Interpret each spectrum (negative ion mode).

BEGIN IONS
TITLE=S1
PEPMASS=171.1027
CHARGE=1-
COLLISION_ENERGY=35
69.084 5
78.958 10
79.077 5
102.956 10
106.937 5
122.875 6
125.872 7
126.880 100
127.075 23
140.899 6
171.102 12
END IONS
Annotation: The ion is C9H15O3-. May be an in-source fragment. Much of the strong signal is not assigned to this ion. RT 8.9 min.

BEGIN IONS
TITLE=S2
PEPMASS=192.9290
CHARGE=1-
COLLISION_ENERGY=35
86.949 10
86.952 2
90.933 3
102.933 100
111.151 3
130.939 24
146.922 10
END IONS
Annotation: Likely inorganic or metal-containing ion. RT 8.9 min.

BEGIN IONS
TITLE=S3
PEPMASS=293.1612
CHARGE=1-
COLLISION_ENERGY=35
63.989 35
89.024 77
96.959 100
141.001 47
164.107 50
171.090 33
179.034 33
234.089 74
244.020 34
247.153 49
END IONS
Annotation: Ion formula probably C13H25O7-. RT 8.9 min.

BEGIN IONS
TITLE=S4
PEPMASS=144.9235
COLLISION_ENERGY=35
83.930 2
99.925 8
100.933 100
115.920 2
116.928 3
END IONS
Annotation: Likely inorganic or metal-containing ion. RT 9.0 min.

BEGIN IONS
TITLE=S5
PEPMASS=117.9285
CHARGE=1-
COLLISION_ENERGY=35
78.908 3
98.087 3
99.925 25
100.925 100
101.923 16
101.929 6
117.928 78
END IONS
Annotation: Likely inorganic or metal-containing ion. This scan alone may not settle the call. RT 9.0 min.

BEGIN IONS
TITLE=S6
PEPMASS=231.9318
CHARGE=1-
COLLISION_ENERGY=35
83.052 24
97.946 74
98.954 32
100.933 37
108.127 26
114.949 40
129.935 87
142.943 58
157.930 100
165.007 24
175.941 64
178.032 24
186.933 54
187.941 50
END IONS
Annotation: Likely inorganic or metal-containing ion. RT 9.0 min.

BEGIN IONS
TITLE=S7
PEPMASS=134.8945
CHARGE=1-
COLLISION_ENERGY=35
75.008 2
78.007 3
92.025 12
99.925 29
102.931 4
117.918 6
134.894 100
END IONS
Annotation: Likely inorganic or metal-containing ion. RT 9.0 min.

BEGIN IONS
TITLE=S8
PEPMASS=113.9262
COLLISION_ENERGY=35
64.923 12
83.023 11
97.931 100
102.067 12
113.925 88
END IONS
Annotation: Likely inorganic or metal-containing ion. RT 9.0 min.

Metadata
Source: Homo sapiens
Mass spectrometer: Thermo Fusion Tribrid Orbitrap
Preparation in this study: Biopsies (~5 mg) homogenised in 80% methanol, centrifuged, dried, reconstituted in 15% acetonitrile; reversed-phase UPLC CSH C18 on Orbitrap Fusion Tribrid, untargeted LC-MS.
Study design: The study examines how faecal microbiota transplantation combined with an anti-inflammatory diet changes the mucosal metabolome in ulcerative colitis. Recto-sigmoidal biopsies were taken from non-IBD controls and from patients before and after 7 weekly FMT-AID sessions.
Treatment: before FMT-AID
Material: colon biopsy
Clinical group: ulcerative colitis
This injection: factor: Pre-FMT
Study: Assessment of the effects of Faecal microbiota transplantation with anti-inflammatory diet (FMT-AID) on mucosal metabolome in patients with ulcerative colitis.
